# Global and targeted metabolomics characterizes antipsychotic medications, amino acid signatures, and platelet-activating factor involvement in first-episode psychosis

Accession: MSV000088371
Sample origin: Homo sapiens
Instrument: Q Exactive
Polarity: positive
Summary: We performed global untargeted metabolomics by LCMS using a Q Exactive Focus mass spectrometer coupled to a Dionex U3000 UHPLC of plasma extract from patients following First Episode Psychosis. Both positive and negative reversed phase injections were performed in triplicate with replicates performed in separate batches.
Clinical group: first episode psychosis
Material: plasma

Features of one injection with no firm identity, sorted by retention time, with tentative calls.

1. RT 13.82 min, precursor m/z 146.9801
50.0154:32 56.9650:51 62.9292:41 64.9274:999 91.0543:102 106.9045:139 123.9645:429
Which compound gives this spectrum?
Reads as inorganic or metal-containing ion. (p = 0.80)

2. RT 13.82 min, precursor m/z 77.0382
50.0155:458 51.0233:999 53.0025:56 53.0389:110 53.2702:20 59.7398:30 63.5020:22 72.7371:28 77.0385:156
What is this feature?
Best ion formula, uncertain: C6H5+. (p = 0.67).
Peaks:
  50.0155 C4H2+•
  51.0233 C4H3+ loss of C2H2
  77.0385 C6H5+ precursor
Chance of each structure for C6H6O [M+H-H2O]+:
  Phenol, Oc1ccccc1 39%
  not listed 61%

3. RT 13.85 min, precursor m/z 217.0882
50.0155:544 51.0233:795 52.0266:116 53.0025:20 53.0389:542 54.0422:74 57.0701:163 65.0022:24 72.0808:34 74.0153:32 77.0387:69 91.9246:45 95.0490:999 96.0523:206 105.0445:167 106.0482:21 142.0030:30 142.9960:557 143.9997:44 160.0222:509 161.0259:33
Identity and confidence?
By mass alone: 95.0490 C6H7O+, 57.0701 C4H9+, 53.0389 C4H5+, 51.0233 C4H3+. No confident formula. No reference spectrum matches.

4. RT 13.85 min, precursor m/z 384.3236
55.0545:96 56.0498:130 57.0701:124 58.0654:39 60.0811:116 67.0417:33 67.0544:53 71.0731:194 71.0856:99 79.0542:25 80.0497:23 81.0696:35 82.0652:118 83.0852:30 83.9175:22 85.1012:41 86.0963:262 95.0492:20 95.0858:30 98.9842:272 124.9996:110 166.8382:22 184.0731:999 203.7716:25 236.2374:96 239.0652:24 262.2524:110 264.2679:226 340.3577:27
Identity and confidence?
By mass alone: 86.0963 C5H12N+, 82.0652 C5H8N+, 71.0856 C5H11+, 67.0544 C5H7+, 60.0811 C3H10N+, 57.0701 C4H9+, 56.0498 C3H6N+, 55.0545 C4H7+. No confident formula. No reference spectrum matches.

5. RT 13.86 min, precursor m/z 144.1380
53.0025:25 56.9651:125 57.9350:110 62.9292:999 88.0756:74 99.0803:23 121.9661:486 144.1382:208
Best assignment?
Composition C8H18NO+; not identified further. This scan alone may not settle the call. Some main peaks are unassigned, so the spectrum may be mixed.

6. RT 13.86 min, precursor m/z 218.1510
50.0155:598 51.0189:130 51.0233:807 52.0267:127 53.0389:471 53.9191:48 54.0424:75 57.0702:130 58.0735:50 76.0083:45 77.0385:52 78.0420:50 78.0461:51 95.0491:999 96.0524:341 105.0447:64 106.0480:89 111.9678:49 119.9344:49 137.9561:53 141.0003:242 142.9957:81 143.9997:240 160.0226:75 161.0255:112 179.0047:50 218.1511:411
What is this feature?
Likely formula C12H21NO ([M+Na]+, ion C12H21NNaO+). Another ion of the same compound would help confirm this. (p = 0.70).
Peaks:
  50.0155 C4H2+•
  51.0233 C4H3+
  53.0389 C4H5+
  57.0702 C4H9+
  77.0385 C6H5+
  95.0491 C6H7O+
  218.1511 C12H21NNaO+ precursor

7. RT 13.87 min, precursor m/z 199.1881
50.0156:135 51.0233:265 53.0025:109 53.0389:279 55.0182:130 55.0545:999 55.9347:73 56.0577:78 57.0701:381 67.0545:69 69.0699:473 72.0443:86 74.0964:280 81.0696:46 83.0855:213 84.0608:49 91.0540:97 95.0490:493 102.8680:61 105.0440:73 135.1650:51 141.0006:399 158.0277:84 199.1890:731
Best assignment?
Likely formula C12H23NO ([M+H]+, ion C12H24NO+). The selected precursor is its M+1 isotope peak. (p = 0.92)

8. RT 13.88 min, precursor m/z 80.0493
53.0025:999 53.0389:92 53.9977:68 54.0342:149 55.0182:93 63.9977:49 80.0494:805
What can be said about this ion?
Composition C5H6N+; not identified further. This scan alone may not settle the call. Some main peaks are unassigned, so the spectrum may be mixed.

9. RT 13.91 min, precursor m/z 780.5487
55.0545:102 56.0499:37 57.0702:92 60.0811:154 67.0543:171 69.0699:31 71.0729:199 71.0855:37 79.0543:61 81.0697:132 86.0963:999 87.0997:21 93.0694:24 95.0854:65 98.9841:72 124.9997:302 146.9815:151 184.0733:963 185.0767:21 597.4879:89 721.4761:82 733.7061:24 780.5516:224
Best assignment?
A weak lead: PC 36:5, C44H78NO8P, [M+H]+. (p = 0.68).
Peaks:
  55.0545 C4H7+
  57.0702 C4H9+
  60.0811 C3H10N+
  67.0543 C5H7+
  79.0543 C6H7+
  81.0697 C6H9+
  86.0963 C5H12N+
  95.0854 C7H11+
  98.9841 H4O4P+
  124.9997 C2H6O4P+
  184.0733 C5H15NO4P+
  780.5516 C44H79NO8P+ precursor

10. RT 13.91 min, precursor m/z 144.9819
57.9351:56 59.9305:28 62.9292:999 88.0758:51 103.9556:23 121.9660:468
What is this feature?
Reads as inorganic or metal-containing ion. (p = 0.80)

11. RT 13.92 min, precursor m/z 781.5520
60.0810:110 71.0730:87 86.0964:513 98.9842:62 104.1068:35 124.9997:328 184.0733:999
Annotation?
By mass alone: 86.0964 C5H12N+, 60.0810 C3H10N+. No confident formula. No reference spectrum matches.

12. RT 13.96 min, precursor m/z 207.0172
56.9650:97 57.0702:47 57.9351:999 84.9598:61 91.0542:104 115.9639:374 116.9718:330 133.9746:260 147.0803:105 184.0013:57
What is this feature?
Reads as inorganic or metal-containing ion. (p = 0.80)

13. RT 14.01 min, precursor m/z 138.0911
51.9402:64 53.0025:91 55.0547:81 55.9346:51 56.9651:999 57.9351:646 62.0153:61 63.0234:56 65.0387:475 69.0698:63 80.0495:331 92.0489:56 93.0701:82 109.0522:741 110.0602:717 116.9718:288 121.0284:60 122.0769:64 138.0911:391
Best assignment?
Composition C8H12NO+; not identified further. (p = 0.98).
Peaks:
  53.0025 C3HO+ loss of C5H11N
  55.0547 C4H7+ loss of C4H5NO
  63.0234 C5H3+ loss of C3H9NO
  65.0387 C5H5+ loss of C3H7NO
  69.0698 C5H9+ loss of C3H3NO
  80.0495 C5H6N+ loss of C3H6O
  92.0489 C6H6N+ loss of C2H6O
  93.0701 C7H9+ loss of CH3NO
  109.0522 C6H7NO+•
  110.0602 C6H8NO+ loss of C2H4
  138.0911 C8H12NO+ precursor

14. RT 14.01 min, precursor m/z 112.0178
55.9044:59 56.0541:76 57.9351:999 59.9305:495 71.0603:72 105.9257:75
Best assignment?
Reads as inorganic or metal-containing ion. (p = 0.65)

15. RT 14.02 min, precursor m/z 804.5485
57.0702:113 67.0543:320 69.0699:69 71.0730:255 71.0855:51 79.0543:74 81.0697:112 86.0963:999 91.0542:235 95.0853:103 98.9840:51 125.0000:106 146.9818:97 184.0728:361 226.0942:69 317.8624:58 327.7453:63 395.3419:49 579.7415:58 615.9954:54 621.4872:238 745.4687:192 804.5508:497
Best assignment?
Likely formula C46H78NO8P ([M+H]+, ion C46H79NO8P+). This scan alone may not settle the call. (p = 0.75).
Peaks:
  57.0702 C4H9+
  67.0543 C5H7+
  69.0699 C5H9+
  71.0855 C5H11+
  79.0543 C6H7+
  81.0697 C6H9+
  86.0963 C5H12N+
  91.0542 C7H7+
  95.0853 C7H11+
  98.9840 H4O4P+
  125.0000 C2H6O4P+
  184.0728 C5H15NO4P+
  804.5508 C46H79NO8P+ precursor

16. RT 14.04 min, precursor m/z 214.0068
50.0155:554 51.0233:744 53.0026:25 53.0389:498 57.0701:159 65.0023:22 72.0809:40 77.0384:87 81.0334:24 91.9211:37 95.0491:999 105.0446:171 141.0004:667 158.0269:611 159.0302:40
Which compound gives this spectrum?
No confident formula. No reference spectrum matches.
